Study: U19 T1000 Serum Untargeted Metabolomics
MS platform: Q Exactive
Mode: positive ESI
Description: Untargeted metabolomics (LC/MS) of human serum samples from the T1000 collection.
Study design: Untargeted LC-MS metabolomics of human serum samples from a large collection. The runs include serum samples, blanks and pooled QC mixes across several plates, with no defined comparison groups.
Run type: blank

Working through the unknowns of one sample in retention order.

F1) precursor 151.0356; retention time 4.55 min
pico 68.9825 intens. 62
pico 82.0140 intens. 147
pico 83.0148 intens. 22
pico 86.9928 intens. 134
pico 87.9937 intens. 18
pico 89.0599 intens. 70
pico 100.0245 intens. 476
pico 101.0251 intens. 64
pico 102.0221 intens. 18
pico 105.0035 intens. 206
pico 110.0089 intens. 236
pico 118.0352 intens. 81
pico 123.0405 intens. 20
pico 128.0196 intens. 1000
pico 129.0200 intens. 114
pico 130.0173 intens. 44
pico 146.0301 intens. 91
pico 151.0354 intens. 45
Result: Probably not a sample metabolite as such: magnesium adduct ion, MgC5H7N2O2+.

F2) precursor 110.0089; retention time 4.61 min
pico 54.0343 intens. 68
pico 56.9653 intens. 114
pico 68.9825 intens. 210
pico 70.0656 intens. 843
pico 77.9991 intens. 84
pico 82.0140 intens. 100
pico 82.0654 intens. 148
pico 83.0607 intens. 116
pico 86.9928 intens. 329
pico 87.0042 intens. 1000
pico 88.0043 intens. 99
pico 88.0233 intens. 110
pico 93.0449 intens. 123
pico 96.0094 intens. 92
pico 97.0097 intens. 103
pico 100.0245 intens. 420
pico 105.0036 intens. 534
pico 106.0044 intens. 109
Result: Probably not a sample metabolite as such: magnesium adduct ion, MgC3H4NO2+.

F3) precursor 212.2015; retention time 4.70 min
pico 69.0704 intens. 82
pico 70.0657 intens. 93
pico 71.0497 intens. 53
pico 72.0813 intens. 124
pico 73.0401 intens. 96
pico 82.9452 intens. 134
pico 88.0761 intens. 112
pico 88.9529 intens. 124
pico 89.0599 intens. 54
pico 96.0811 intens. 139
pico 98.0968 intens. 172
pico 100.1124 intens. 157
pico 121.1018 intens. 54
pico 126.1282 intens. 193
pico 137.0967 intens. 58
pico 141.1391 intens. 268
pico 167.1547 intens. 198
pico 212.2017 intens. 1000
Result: Ion C13H26NO+, likely [M+H]+ of C13H25NO; structure open.
Possible structures for C13H25NO [M+H]+ (probability): N-Ethyl-4-menthane-3-carboxamide, CCNC(=O)C1CC(C)CCC1C(C)C (33%); N-undec-10-enylacetamide, C=CCCCCCCCCCNC(C)=O (4%); other (63%)

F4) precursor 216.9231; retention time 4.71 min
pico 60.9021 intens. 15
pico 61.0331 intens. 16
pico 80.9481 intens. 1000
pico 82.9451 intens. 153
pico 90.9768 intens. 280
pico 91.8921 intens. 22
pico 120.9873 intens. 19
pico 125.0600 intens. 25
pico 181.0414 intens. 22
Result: Probably not a sample metabolite as such: salt cluster ion, C2O2ClF3Na3+.

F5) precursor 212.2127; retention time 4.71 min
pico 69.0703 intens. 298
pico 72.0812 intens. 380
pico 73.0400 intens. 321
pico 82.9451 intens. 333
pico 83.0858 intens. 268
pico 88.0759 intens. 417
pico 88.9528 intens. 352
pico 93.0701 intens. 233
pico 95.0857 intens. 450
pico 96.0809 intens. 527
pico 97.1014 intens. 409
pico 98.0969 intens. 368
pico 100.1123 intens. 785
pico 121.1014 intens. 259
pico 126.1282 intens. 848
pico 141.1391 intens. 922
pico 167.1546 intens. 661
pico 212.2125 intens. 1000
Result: Precursor loses C2H7N to 167.1546. Ion C12H26N3+, likely [M+H]+ of C12H25N3; structure open.

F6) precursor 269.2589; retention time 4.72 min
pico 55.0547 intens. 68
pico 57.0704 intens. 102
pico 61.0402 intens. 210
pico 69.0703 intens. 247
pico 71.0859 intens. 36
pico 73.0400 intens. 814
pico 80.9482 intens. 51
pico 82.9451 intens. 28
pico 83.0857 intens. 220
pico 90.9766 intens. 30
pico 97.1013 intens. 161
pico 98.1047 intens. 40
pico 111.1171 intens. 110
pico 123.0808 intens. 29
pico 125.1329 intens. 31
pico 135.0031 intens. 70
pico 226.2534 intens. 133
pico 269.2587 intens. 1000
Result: Precursor loses HNCO to 226.2534. Ion C16H33N2O+, likely [M+H]+ of C16H32N2O; structure open.

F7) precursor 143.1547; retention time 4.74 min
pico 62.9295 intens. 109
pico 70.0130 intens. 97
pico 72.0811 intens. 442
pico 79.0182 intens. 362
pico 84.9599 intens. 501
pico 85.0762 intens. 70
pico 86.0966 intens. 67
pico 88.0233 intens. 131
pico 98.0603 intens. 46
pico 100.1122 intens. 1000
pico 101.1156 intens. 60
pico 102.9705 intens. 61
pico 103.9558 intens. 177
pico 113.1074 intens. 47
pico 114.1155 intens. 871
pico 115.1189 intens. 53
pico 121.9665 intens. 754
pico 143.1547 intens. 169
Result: Ion C8H19N2+, likely [M+H]+ of C8H18N2; structure open.

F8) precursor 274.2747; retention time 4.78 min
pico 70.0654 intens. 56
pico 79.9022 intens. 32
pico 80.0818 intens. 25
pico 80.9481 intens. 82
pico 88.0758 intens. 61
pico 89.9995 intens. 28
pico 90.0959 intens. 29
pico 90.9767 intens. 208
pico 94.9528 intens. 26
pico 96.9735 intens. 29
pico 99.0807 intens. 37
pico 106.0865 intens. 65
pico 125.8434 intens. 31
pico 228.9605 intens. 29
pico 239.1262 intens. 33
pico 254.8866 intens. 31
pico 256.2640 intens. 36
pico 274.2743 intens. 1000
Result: Precursor loses H2O to 256.2640. Ion formula C16H36NO2+; adduct and structure open.

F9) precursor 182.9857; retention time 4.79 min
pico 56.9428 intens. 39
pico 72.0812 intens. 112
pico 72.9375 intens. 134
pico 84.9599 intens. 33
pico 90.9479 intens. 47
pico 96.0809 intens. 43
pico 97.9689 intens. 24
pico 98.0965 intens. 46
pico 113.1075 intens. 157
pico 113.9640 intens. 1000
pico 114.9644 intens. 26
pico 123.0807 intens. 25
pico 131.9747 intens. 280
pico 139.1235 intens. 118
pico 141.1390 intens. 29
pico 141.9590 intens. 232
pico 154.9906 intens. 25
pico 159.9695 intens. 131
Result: Likely inorganic or metal-containing ion.

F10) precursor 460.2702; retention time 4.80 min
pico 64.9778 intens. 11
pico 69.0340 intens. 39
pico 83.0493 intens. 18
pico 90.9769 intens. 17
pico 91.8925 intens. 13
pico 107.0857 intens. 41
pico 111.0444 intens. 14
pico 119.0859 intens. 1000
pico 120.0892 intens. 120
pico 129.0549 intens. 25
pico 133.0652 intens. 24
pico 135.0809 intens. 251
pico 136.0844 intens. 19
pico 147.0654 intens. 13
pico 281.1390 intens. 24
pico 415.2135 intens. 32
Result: By mass alone: 135.0809 C9H11O+, 119.0859 C9H11+. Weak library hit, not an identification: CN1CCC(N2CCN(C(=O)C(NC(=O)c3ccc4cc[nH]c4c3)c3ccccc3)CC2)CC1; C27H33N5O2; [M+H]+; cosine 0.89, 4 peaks.

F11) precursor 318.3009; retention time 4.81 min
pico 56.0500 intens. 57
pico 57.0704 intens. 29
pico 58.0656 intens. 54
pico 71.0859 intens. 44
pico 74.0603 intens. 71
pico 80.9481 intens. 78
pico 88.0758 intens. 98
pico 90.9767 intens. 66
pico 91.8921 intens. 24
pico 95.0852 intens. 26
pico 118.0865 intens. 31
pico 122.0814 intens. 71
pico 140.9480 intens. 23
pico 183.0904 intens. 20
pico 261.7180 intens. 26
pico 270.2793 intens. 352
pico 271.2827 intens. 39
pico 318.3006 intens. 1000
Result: [M+H]+ of C18H39NO3; a weak lead is N,N-bis(2-hydroxyethyl)tetradecan-1-amine oxide, CCCCCCCCCCCCCC[N+]([O-])(CCO)CCO or something close to it. Class: Organonitrogen compounds.
Possible structures for C18H39NO3 [M+H]+ (probability): N,N-bis(2-hydroxyethyl)tetradecan-1-amine oxide, CCCCCCCCCCCCCC[N+]([O-])(CCO)CCO (69%); other (31%)

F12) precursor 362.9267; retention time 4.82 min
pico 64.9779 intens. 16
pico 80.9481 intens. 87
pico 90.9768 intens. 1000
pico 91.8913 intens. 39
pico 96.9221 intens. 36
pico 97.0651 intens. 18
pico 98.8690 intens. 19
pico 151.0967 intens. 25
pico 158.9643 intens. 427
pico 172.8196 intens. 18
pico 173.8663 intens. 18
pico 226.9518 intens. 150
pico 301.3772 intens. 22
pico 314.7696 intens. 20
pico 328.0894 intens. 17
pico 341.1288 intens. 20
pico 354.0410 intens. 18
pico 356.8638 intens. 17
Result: Likely inorganic or metal-containing ion.

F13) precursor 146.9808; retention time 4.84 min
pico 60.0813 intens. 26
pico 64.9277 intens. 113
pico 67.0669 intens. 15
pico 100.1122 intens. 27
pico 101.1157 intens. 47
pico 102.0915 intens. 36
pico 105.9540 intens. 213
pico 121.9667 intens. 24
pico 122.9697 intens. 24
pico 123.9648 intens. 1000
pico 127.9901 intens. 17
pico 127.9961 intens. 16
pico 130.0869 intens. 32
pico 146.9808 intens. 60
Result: Likely inorganic or metal-containing ion.

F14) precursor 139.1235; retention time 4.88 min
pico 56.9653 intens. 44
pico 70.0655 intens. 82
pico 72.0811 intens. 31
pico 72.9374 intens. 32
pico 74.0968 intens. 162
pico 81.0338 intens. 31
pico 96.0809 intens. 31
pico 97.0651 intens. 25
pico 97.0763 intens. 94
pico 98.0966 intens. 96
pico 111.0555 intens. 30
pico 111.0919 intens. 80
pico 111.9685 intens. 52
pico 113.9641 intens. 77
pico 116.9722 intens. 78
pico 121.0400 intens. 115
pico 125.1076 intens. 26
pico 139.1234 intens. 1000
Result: Precursor loses C2H4 to 111.0919, C3H6 to 97.0763. Tentative composition C8H15N2+. The call may need more than this one scan.

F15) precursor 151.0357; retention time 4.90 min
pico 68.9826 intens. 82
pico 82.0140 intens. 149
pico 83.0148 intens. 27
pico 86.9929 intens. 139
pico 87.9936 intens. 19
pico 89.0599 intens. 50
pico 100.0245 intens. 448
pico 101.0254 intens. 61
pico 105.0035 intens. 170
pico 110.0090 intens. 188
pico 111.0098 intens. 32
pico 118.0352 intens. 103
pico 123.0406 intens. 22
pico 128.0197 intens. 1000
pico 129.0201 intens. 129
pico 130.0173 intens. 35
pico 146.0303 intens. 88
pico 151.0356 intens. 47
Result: Probably not a sample metabolite as such: magnesium adduct ion, MgC5H7N2O2+.

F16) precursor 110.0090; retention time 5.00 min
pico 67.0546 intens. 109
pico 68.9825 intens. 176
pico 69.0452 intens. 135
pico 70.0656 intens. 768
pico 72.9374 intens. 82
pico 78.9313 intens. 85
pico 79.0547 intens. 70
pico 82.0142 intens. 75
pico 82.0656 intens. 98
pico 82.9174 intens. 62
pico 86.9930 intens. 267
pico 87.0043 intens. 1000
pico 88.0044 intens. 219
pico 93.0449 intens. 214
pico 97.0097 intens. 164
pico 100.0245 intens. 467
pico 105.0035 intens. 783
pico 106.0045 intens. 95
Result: Probably not a sample metabolite as such: magnesium adduct ion, MgC3H4NO2+.

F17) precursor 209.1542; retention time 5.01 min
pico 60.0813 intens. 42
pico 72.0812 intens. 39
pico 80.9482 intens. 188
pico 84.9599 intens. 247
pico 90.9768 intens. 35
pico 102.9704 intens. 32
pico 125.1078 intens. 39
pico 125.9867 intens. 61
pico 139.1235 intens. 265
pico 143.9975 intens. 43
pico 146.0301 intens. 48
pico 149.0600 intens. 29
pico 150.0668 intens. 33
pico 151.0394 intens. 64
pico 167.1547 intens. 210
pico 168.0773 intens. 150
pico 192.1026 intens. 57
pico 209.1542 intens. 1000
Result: By mass alone: 167.1547 C10H19N2+, 139.1235 C8H15N2+, 60.0813 C3H10N+.

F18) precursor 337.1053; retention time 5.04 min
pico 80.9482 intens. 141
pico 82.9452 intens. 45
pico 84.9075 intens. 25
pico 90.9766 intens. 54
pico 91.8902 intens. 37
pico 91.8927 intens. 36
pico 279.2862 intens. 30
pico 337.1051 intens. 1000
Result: Tentative composition C18H18NaO5+. This ion alone may not settle the call.

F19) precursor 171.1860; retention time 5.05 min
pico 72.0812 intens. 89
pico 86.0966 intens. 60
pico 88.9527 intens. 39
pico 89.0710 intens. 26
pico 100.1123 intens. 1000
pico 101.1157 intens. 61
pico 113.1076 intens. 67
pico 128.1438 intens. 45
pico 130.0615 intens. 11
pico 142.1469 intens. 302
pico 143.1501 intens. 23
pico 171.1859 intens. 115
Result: Ion C10H23N2+, likely [M+H]+ of C10H22N2; structure open.
Possible structures for C10H22N2 [M+H]+ (probability): N,N,N',N'-tetraethylethene-1,2-diamine, CCN(C=CN(CC)CC)CC (17%); other (83%)

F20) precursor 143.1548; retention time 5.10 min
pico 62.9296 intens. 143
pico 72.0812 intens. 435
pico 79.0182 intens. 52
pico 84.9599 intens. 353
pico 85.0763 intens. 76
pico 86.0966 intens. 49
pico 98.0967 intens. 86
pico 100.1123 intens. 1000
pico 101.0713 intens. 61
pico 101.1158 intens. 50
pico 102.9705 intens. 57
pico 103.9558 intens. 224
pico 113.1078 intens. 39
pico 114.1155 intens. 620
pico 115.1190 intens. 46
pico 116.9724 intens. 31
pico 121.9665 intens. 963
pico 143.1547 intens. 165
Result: Ion C8H19N2+, likely [M+H]+ of C8H18N2; structure open.

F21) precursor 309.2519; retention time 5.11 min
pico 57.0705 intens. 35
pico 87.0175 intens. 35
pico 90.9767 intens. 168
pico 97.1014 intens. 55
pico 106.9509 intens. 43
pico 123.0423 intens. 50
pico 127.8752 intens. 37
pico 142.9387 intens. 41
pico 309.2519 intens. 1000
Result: Tentative composition C16H34N2NaO2+. This ion alone may not settle the call.

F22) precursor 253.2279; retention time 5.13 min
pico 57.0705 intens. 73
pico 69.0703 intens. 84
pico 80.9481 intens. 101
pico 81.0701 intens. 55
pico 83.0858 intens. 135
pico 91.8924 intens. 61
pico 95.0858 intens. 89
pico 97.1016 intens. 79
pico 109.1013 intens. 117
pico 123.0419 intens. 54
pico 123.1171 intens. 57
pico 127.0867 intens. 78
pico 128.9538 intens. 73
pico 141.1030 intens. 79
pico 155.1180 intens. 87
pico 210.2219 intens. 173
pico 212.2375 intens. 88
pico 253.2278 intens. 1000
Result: Precursor loses HNCO to 210.2219. Tentative composition C15H29N2O+. A better scan would help confirm this.

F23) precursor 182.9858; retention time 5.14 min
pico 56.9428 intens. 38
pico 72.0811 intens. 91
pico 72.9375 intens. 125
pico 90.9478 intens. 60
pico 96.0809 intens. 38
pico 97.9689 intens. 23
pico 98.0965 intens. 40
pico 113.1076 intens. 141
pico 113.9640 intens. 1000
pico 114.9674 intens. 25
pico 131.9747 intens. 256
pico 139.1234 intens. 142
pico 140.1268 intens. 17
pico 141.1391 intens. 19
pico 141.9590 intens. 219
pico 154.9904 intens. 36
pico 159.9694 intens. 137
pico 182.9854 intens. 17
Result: Likely inorganic or metal-containing ion.

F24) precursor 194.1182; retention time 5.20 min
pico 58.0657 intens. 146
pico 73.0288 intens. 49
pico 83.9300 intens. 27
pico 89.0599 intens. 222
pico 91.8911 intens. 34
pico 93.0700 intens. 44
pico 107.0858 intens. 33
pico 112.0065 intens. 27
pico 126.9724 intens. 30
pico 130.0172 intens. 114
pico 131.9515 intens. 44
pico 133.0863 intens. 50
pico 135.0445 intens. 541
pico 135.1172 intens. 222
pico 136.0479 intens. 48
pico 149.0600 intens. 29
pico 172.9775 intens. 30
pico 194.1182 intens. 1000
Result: Precursor loses C3H9N to 135.0445. Tentative composition C11H16NO2+.
Possible structures for C11H16NO2 [M]+ (probability): (3-carboxyphenyl)methyl-trimethylazanium, C[N+](C)(C)Cc1cccc(C(=O)O)c1 (39%); (4-carboxyphenyl)methyl-trimethylazanium, C[N+](C)(C)Cc1ccc(C(=O)O)cc1 (5%); other (56%)

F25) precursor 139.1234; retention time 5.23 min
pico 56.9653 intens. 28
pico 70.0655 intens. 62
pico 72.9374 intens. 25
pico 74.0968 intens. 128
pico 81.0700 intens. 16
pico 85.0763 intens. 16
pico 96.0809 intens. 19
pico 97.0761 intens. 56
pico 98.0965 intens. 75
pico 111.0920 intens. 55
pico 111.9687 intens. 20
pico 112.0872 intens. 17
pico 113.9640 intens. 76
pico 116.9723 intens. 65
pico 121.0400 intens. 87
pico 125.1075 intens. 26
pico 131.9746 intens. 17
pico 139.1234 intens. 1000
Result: Precursor loses C2H4 to 111.0920, C3H6 to 97.0761. Tentative composition C8H15N2+. A better scan would help confirm this.
